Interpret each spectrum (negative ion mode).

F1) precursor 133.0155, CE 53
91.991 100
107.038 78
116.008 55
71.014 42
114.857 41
Ion formula probably C5HN4O-. This scan alone may not settle the call. Some main peaks are unassigned, so the spectrum may be mixed. Eluted at 777 s.

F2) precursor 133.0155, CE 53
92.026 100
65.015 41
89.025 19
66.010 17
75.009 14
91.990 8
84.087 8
Ion formula probably C5HN4O-. Some main peaks are unassigned, so the spectrum may be mixed. Eluted at 780 s.

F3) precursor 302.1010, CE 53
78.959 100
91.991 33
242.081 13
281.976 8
[M+HCOO]- of C8H20NO6P; best candidate, uncertain: Glycero-3-phosphocholine, C[N+](C)(C)CCOP(=O)([O-])OCC(O)CO. Estimated probability 0.64. Eluted at 799 s.
Chance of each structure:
  0.64 Glycero-3-phosphocholine, C[N+](C)(C)CCOP(=O)([O-])OCC(O)CO as [M+HCOO]-
  0.04 CN(C)CCOP(=O)(O)OCC(O)CO as [M+CH3COO]-
  0.03 beta-glycerylphosphocholine, C[N+](C)(C)CCOP(=O)([O-])OC(CO)CO as [M+HCOO]-
  0.29 not listed
Peak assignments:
  242.081 C7H17NO6P-
  78.959 O3P-

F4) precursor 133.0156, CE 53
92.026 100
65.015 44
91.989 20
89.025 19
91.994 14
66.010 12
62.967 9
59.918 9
Ion formula probably C5HN4O-. Some main peaks are unassigned, so the spectrum may be mixed. Eluted at 806 s.

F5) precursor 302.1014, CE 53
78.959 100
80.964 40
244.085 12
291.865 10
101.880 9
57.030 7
Ion formula probably C9H21NO8P-. Another ion of the same compound would help confirm this. Estimated probability 0.71. Eluted at 806 s.
Peak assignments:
  78.959 O3P-

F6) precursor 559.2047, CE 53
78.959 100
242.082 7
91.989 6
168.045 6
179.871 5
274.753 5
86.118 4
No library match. No formula scored well. Eluted at 806 s.

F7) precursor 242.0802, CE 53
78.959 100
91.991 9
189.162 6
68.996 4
C7H17NO6P-; most likely C7H18NO6P as [M-H]-. No structure assigned. Class: Organic phosphoric acids and derivatives. This scan alone may not settle the call. Estimated probability 0.91. Eluted at 806 s.
Chance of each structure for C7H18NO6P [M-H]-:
  0.30 CN(C)CCOP(=O)(O)OCC(O)CO
  0.70 not listed
Peak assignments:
  78.959 O3P-

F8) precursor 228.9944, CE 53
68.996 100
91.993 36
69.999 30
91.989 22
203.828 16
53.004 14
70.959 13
Ion formula probably C4H3F6O4-. This scan alone may not settle the call. Some main peaks are unassigned, so the spectrum may be mixed. Eluted at 809 s.

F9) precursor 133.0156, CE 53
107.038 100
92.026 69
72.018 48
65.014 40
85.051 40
Ion formula probably C5HN4O-. This scan alone may not settle the call. Some main peaks are unassigned, so the spectrum may be mixed. Eluted at 828 s.

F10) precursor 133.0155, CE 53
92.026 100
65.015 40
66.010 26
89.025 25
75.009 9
Ion formula probably C5HN4O-. Some main peaks are unassigned, so the spectrum may be mixed. Eluted at 831 s.

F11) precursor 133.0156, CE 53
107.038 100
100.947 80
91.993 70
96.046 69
Ion formula probably C5HN4O-. This scan alone may not settle the call. Some main peaks are unassigned, so the spectrum may be mixed. Eluted at 857 s.

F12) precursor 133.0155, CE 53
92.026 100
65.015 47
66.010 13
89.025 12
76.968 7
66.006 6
Ion formula probably C5HN4O-. Some main peaks are unassigned, so the spectrum may be mixed. Eluted at 879 s.

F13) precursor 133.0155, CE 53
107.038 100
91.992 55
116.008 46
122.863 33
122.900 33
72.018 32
Ion formula probably C5HN4O-. This scan alone may not settle the call. Some main peaks are unassigned, so the spectrum may be mixed. Eluted at 882 s.

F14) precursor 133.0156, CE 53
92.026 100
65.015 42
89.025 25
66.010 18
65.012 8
Ion formula probably C5HN4O-. This scan alone may not settle the call. Some main peaks are unassigned, so the spectrum may be mixed. Eluted at 930 s.

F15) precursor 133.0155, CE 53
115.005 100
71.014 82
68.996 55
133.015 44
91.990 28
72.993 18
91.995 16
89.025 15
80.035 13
Ion formula probably C5HN4O-. This scan alone may not settle the call. Eluted at 949 s.

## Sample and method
Species: Mus musculus
Instrument: Thermo Q Exactive Orbitrap
Time: 4 h after injection
Material: duodenum intestinal content
Treatment: vehicle (saline)
Sample: treatment group: Vehicle; chromatography: HILIC; Merck SeQuant ZIC-HILIC (150 x 2.1 mm, 5 µm); sample source: Intestinal content
Title: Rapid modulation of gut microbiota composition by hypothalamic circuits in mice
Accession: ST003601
